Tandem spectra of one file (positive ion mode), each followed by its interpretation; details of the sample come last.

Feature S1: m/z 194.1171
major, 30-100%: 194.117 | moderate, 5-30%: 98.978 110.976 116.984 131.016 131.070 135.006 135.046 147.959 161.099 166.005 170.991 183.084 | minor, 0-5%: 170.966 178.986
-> Ion formula probably C11H16NO2+. This scan alone may not settle the call. Eluted at 348 s.

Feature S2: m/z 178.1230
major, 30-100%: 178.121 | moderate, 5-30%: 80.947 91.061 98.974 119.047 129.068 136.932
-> Ion formula C11H16NO+; adduct and structure open. This scan alone may not settle the call. Eluted at 325 s.

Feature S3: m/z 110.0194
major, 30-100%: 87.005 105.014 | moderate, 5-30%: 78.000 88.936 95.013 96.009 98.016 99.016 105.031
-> Reads as magnesium adduct ion (MgC2H7O2Na+). This scan alone may not settle the call. Eluted at 316 s.

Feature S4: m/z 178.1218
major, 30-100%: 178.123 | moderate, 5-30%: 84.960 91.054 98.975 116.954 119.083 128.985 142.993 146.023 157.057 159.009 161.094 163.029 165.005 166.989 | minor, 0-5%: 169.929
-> Ion formula probably C11H16NO+. This scan alone may not settle the call. Eluted at 328 s.

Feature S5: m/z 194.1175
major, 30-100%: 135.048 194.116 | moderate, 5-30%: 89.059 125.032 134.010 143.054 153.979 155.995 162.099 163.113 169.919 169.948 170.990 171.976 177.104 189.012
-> Ion formula probably C11H16NO2+. Eluted at 344 s.

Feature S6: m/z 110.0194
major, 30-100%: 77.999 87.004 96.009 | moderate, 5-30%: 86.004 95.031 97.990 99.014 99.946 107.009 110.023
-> Reads as magnesium adduct ion (MgC2H7O2Na+). Eluted at 315 s.

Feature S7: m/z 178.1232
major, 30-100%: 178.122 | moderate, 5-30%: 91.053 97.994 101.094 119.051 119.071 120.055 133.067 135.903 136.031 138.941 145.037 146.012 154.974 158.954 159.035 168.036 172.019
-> Ion formula probably C11H16NO+. This scan alone may not settle the call. Eluted at 384 s.

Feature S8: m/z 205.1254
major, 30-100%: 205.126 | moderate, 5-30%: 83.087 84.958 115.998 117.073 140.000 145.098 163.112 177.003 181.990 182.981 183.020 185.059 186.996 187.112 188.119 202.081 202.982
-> Ion formula probably C10H21O2S+. This scan alone may not settle the call. Eluted at 329 s.

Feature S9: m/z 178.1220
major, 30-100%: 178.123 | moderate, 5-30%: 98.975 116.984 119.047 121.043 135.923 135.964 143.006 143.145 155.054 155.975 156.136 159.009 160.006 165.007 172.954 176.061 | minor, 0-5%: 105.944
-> Ion formula probably C11H16NO+. This scan alone may not settle the call. Eluted at 372 s.

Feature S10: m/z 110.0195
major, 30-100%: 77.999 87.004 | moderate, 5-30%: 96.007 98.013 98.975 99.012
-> Reads as magnesium adduct ion (MgC2H7O2Na+). Eluted at 312 s.

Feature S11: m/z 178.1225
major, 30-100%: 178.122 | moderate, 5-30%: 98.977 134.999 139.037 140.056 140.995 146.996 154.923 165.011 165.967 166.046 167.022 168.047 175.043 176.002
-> Ion formula probably C11H16NO+. Eluted at 361 s.

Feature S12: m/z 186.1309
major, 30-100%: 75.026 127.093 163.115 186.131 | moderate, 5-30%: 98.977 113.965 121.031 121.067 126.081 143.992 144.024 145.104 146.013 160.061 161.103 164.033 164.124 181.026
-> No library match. Formula: undetermined. Eluted at 346 s.

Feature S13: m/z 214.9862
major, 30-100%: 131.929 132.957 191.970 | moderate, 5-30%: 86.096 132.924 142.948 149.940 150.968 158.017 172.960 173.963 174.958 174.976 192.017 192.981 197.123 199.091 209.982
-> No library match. Formula: undetermined. Eluted at 313 s.

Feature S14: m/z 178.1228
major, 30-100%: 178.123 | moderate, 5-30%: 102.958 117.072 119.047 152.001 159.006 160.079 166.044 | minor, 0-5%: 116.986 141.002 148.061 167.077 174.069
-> Ion formula C11H16NO+; adduct and structure open. This scan alone may not settle the call. Eluted at 366 s.

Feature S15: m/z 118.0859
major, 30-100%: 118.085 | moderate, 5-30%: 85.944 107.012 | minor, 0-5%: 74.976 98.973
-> Ion formula C5H12NO2+; adduct and structure open. Eluted at 371 s.

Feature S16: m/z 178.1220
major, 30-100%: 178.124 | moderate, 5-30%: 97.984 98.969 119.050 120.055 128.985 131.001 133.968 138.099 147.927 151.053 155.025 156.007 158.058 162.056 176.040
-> Ion formula C11H16NO+; adduct and structure open. This scan alone may not settle the call. Eluted at 353 s.

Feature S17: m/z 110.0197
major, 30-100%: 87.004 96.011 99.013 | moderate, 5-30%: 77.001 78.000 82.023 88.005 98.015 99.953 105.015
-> Reads as magnesium adduct ion (MgC2H7O2Na+). Eluted at 324 s.

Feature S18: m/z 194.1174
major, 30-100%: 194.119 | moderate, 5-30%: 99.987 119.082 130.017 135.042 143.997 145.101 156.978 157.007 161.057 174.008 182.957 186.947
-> Ion formula probably C11H16NO2+. Eluted at 338 s.

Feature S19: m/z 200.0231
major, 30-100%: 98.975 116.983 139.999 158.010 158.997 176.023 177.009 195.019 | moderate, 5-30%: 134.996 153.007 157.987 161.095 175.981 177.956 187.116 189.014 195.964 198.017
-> Reads as calcium adduct ion (CaC6H10NO4+). Eluted at 323 s.

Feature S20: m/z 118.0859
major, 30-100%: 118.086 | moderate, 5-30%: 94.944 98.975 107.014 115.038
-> Ion formula probably C5H12NO2+. Eluted at 335 s.

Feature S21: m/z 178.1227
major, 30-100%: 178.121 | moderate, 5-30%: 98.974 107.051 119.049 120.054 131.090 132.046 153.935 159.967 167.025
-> Ion formula probably C11H16NO+. Eluted at 338 s.

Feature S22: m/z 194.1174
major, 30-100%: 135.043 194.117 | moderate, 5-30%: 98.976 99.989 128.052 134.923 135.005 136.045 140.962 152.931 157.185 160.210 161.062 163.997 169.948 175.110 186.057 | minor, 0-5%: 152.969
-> Ion formula probably C11H16NO2+. Eluted at 304 s.

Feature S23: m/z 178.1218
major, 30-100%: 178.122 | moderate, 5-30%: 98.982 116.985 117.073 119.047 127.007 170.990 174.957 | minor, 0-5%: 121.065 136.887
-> Ion formula C11H16NO+; adduct and structure open. This scan alone may not settle the call. Eluted at 364 s.

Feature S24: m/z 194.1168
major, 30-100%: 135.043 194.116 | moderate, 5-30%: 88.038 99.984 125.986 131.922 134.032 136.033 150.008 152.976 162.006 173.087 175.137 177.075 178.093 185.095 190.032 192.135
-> Ion formula probably C11H16NO2+. Eluted at 372 s.

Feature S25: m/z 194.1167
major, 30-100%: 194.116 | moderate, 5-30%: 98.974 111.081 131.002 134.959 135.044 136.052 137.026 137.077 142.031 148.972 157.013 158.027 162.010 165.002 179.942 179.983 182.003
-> Ion formula probably C11H16NO2+. Eluted at 343 s.

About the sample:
Instrument: maXis
Preparation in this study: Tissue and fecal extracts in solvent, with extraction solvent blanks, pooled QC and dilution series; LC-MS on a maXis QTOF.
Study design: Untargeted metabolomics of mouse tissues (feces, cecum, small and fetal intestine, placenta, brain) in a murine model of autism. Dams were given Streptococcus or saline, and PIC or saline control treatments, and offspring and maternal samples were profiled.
Run type: pooled QC
Project: CalTech murine model autism study
Tags: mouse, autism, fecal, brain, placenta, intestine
